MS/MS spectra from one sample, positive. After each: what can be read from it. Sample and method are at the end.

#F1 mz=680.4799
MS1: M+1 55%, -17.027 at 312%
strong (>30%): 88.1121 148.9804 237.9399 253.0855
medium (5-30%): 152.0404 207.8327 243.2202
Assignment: The ion is C42H67NO4P+. Another ion of the same compound would help confirm this. Eluted at 10.9 min. Collision energy 21.

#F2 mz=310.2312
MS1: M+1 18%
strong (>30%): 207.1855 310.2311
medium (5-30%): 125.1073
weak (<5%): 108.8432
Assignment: [M+H]+ of C17H31N3S; best candidate, uncertain: N,N'-dicyclohexylthiomorpholine-4-carboximidamide, C1CCC(N=C(NC2CCCCC2)N2CCSCC2)CC1. This scan alone may not settle the call. Confidence 0.52. Eluted at 10.9 min. Collision energy 21.
Peak formulas, by exact mass: 125.1073 C7H13N2+; 207.1855 C13H23N2+; 310.2311 C17H32N3S+ precursor
Candidates for C17H31N3S [M+H]+, with the chance of each: N,N'-dicyclohexylthiomorpholine-4-carboximidamide, C1CCC(N=C(NC2CCCCC2)N2CCSCC2)CC1, p=52%; other, p=48%

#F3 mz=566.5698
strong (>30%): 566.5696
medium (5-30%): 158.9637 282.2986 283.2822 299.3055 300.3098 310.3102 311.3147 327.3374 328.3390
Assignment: The ion is C36H73N2O2+. What was isolated is the M+1 isotope of that ion. The spectrum may be mixed. Eluted at 10.9 min. Collision energy 21.

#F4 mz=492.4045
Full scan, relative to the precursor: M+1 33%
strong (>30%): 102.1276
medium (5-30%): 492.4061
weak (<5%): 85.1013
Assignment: [M+H]+ of C30H53NO4; best candidate, uncertain: CCCCCCNC(=O)CCC(C)C1CCC2C3C(O)CC4CC(O)CCC4(C)C3CC(O)C12C. Confidence 0.51. Eluted at 10.9 min. Collision energy 21.
Peak formulas, by exact mass: 102.1276 C6H16N+; 492.4061 C30H54NO4+ precursor
Candidates for C30H53NO4 [M+H]+, with the chance of each: CCCCCCNC(=O)CCC(C)C1CCC2C3C(O)CC4CC(O)CCC4(C)C3CC(O)C12C, p=51%; CCCCCCNC(=O)CCC(C)C1CCC2C3C(O)C(O)C4CC(O)CCC4(C)C3CCC12C (in silico), p=4%; other, p=45%

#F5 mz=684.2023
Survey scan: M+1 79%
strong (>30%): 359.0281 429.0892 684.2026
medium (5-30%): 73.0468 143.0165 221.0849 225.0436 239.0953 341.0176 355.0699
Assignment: Likely siloxane background ion. Confidence 0.95. Eluted at 11.0 min. Collision energy 21.

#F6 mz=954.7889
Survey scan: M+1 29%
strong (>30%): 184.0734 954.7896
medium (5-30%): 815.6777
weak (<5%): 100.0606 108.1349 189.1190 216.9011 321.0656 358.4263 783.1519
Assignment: Tentative composition C56H109NO8P+. Confidence 0.82. Eluted at 11.0 min. Collision energy 21.
Peak formulas, by exact mass: 184.0734 C5H15NO4P+; 954.7896 C56H109NO8P+ precursor

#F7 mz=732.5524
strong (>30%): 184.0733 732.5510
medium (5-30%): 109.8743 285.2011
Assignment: Tentative composition C40H79NO8P+. Confidence 0.54. Eluted at 11.0 min. Collision energy 21.
Peak formulas, by exact mass: 184.0733 C5H15NO4P+; 732.5510 C40H79NO8P+ precursor

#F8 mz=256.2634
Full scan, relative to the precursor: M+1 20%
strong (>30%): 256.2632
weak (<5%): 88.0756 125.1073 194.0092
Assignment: The ion is C16H34NO+. May be an in-source fragment. Eluted at 11.0 min. Collision energy 21.

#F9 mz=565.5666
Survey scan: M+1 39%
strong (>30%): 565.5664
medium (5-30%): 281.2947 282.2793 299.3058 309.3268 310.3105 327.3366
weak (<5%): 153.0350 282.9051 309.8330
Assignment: Likely N-[2-(hexadecanoylamino)ethyl]octadecanamide, CCCCCCCCCCCCCCCCCC(=O)NCCNC(=O)CCCCCCCCCCCCCCC or a close isomer (C36H72N2O2, [M+H]+). Confidence 0.72. Eluted at 11.0 min. Collision energy 21.
Peak formulas, by exact mass: 281.2947 C18H37N2+; 282.2793 C18H36NO+; 299.3058 C18H39N2O+; 309.3268 C20H41N2+; 310.3105 C20H40NO+; 327.3366 C20H43N2O+; 565.5664 C36H73N2O2+ precursor
Candidates for C36H72N2O2 [M+H]+, with the chance of each: N-[2-(hexadecanoylamino)ethyl]octadecanamide, CCCCCCCCCCCCCCCCCC(=O)NCCNC(=O)CCCCCCCCCCCCCCC, p=72%; other, p=28%

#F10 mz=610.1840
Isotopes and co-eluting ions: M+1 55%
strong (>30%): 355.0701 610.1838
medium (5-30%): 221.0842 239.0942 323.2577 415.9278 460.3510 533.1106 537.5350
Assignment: Likely siloxane background ion. This scan alone may not settle the call. Confidence 0.93. Eluted at 11.0 min. Collision energy 21.

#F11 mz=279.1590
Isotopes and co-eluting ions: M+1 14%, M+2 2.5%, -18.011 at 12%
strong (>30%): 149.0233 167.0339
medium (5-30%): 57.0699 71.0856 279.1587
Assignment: [M+H]+ of C16H22O4; best candidate, uncertain: MEHP, CCCCC(CC)COC(=O)c1ccccc1C(=O)O. Confidence 0.67. Eluted at 11.0 min. Collision energy 21.
Peak formulas, by exact mass: 57.0699 C4H9+; 71.0856 C5H11+; 149.0233 C8H5O3+; 167.0339 C8H7O4+; 279.1587 C16H23O4+ precursor
Candidates for C16H22O4 [M+H]+, with the chance of each: MEHP, CCCCC(CC)COC(=O)c1ccccc1C(=O)O, p=67%; Octyl hydrogen phthalate, CCCCCCCCOC(=O)c1ccccc1C(=O)O, p=4%; other, p=29%

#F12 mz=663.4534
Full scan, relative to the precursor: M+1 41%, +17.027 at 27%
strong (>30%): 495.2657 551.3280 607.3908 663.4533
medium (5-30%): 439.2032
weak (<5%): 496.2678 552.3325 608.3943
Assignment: Likely Tris(2,4-di-tert-butylphenyl)phosphate, CC(C)(C)c1ccc(OP(=O)(Oc2ccc(C(C)(C)C)cc2C(C)(C)C)Oc2ccc(C(C)(C)C)cc2C(C)(C)C)c(C(C)(C)C)c1 (C42H63O4P, [M+H]+). Confidence 0.81. Eluted at 11.0 min. Collision energy 21.
Peak formulas, by exact mass: 439.2032 C26H32O4P+; 495.2657 C30H40O4P+; 551.3280 C34H48O4P+; 607.3908 C38H56O4P+ (C4H8 lost); 663.4533 C42H64O4P+ precursor
Candidates for C42H63O4P [M+H]+, with the chance of each: Tris(2,4-di-tert-butylphenyl)phosphate, CC(C)(C)c1ccc(OP(=O)(Oc2ccc(C(C)(C)C)cc2C(C)(C)C)Oc2ccc(C(C)(C)C)cc2C(C)(C)C)c(C(C)(C)C)c1, p=81%; other, p=19%

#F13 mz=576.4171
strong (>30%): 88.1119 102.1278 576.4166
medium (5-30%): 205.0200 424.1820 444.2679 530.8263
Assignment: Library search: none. Formula: undetermined. Eluted at 11.0 min. Collision energy 21.

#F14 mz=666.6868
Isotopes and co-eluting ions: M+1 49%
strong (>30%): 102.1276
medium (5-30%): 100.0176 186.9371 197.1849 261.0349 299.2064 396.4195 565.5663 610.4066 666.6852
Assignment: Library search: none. Ranked ion formulas (unconfirmed): C42H88N3O2+, score 0.39. Eluted at 11.0 min. Collision energy 21.

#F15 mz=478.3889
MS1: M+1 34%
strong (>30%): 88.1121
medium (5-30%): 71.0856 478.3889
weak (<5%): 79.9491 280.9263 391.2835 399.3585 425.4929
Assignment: Tentative composition C29H52NO4+. Confidence 0.78. Eluted at 11.0 min. Collision energy 21.
Peak formulas, by exact mass: 71.0856 C5H11+; 88.1121 C5H14N+; 478.3889 C29H52NO4+ precursor

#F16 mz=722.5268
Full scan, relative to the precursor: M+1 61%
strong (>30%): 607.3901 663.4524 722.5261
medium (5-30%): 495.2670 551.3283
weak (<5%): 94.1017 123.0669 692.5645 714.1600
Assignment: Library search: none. Ranked ion formulas (unconfirmed): C45H73NO4P+, score 0.33. Neutral losses: C3H9N to 663.4524. Eluted at 11.0 min. Collision energy 21.

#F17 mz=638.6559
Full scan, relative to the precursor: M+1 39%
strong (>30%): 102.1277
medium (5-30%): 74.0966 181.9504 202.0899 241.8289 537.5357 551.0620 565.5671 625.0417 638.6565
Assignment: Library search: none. Ranked ion formulas (unconfirmed): C40H84N3O2+, score 0.51. Under C40H84N3O2+: fragment formulas: 565.5671 C36H73N2O2+, 537.5357 C34H69N2O2+, 102.1277 C6H16N+, 74.0966 C4H12N+. Eluted at 11.0 min. Collision energy 21.

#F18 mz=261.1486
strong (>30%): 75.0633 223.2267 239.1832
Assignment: Tentative composition C16H21O3+. This scan alone may not settle the call. Eluted at 11.0 min. Collision energy 21.

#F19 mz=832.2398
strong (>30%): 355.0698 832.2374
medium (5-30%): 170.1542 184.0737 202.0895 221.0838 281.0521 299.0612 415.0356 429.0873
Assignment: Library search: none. Formula: undetermined. Eluted at 11.1 min. Collision energy 21.

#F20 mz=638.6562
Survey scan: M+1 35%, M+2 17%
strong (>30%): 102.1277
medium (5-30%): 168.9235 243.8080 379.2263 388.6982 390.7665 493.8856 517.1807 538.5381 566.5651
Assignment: Likely inorganic or metal-containing ion. Confidence 0.65. Eluted at 11.1 min. Collision energy 21.

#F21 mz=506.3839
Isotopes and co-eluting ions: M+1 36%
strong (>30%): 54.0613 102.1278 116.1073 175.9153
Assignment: Tentative composition C30H52NO5+. Confidence 0.71. Eluted at 11.1 min. Collision energy 21.
Peak formulas, by exact mass: 102.1278 C6H16N+; 116.1073 C6H14NO+

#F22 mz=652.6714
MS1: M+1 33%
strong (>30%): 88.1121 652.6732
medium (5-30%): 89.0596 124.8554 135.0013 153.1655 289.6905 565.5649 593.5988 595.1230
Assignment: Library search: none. Ranked ion formulas (unconfirmed): C41H86N3O2+, score 0.51. Under C41H86N3O2+: peaks explained: 593.5988 C38H77N2O2+, 565.5649 C36H73N2O2+, 88.1121 C5H14N+. Neutral losses: C3H9N to 593.5988. Eluted at 11.1 min. Collision energy 21.

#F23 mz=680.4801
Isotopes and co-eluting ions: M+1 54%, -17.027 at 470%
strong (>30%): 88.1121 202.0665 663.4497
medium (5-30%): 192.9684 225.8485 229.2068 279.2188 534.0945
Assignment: The ion is C42H67NO4P+. Another ion of the same compound would help confirm this. Eluted at 11.1 min. Collision energy 21.

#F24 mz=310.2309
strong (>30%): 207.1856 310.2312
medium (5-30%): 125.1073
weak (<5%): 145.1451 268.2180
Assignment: Tentative composition C17H32N3S+. This scan alone may not settle the call. Confidence 0.78. Eluted at 11.1 min. Collision energy 21.
Peak formulas, by exact mass: 125.1073 C7H13N2+; 207.1856 C13H23N2+; 310.2312 C17H32N3S+ precursor
Candidates for C17H31N3S [M+H]+, with the chance of each: N,N'-dicyclohexylthiomorpholine-4-carboximidamide, C1CCC(N=C(NC2CCCCC2)N2CCSCC2)CC1, p=10%; other, p=90%

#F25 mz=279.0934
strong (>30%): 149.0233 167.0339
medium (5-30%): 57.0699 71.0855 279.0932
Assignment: Tentative composition C18H16OP+. This spectrum alone may not be enough to confirm it. Some main peaks are unassigned, so the spectrum may be mixed. The spectrum may be mixed. Eluted at 11.1 min. Collision energy 21.

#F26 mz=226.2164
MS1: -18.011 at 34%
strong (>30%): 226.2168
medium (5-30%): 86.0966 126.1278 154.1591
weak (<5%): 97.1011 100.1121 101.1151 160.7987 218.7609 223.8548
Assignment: Tentative composition C14H28NO+. Confidence 0.70. Eluted at 11.1 min. Collision energy 21.
Peak formulas, by exact mass: 86.0966 C5H12N+; 97.1011 C7H13+; 100.1121 C6H14N+; 126.1278 C8H16N+; 154.1591 C10H20N+ (C4H8O lost); 226.2168 C14H28NO+ precursor

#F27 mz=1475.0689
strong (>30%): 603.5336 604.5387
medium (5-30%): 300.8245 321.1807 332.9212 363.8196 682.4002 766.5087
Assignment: Tentative composition C81H154NO17P2+. Some main peaks are unassigned, so the spectrum may be mixed. Eluted at 11.1 min. Collision energy 21.

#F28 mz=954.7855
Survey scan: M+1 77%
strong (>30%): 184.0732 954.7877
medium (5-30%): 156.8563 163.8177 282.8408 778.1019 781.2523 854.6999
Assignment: Likely formula C56H108NO8P ([M+H]+, ion C56H109NO8P+). This scan alone may not settle the call. Confidence 0.74. Eluted at 11.1 min. Collision energy 21.
Peak formulas, by exact mass: 184.0732 C5H15NO4P+; 854.6999 C50H97NO7P+; 954.7877 C56H109NO8P+ precursor

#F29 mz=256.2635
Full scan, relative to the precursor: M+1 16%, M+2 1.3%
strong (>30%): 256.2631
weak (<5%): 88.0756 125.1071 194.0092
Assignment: The ion is C16H34NO+. May be an in-source fragment. Eluted at 11.1 min. Collision energy 21.

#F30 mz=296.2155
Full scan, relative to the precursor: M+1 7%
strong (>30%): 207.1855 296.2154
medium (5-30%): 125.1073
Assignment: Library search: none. Ranked ion formulas (unconfirmed): C16H30N3S+, score 0.79. Top candidate: [M+H]+ of C16H29N3S. Under C16H30N3S+: fragment formulas: 207.1855 C13H23N2+, 125.1073 C7H13N2+. Eluted at 11.1 min. Collision energy 21.

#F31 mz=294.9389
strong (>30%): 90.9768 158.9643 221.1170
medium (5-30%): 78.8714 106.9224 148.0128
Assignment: Likely salt cluster ion: C4O4F6Na3+. Confidence 0.96. Eluted at 11.1 min. Collision energy 21.

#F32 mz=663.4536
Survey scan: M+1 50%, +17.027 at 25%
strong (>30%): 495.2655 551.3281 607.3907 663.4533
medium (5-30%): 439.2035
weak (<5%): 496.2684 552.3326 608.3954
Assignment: Likely Tris(2,4-di-tert-butylphenyl)phosphate, CC(C)(C)c1ccc(OP(=O)(Oc2ccc(C(C)(C)C)cc2C(C)(C)C)Oc2ccc(C(C)(C)C)cc2C(C)(C)C)c(C(C)(C)C)c1 (C42H63O4P, [M+H]+). Confidence 0.81. Eluted at 11.1 min. Collision energy 21.
Peak formulas, by exact mass: 439.2035 C26H32O4P+; 495.2655 C30H40O4P+; 551.3281 C34H48O4P+; 607.3907 C38H56O4P+ (C4H8 lost); 663.4533 C42H64O4P+ precursor
Candidates for C42H63O4P [M+H]+, with the chance of each: Tris(2,4-di-tert-butylphenyl)phosphate, CC(C)(C)c1ccc(OP(=O)(Oc2ccc(C(C)(C)C)cc2C(C)(C)C)Oc2ccc(C(C)(C)C)cc2C(C)(C)C)c(C(C)(C)C)c1, p=81%; other, p=19%

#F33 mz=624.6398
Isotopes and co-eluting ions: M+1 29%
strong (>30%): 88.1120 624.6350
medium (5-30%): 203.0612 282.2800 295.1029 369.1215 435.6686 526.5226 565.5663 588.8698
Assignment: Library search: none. Formula: undetermined. Neutral losses: C3H9N to 565.5663. Eluted at 11.1 min. Collision energy 21.

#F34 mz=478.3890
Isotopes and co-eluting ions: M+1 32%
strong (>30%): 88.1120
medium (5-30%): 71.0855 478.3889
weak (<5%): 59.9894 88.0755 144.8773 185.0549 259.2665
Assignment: Tentative composition C29H52NO4+. Likely class: Steroids and steroid derivatives. Confidence 0.85. Eluted at 11.2 min. Collision energy 21.
Peak formulas, by exact mass: 71.0855 C5H11+; 88.1120 C5H14N+; 478.3889 C29H52NO4+ precursor

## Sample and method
Species: Homo sapiens; human cytomegalovirus
Mass spectrometer: Thermo Orbitrap Exploris 240
Treatment: HCMV infection with vehicle (water)
Strain: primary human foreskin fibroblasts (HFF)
Method: positive mode, reversed phase C18
Time: 72 hours post infection
Material: cultured primary fibroblast cells
Sample: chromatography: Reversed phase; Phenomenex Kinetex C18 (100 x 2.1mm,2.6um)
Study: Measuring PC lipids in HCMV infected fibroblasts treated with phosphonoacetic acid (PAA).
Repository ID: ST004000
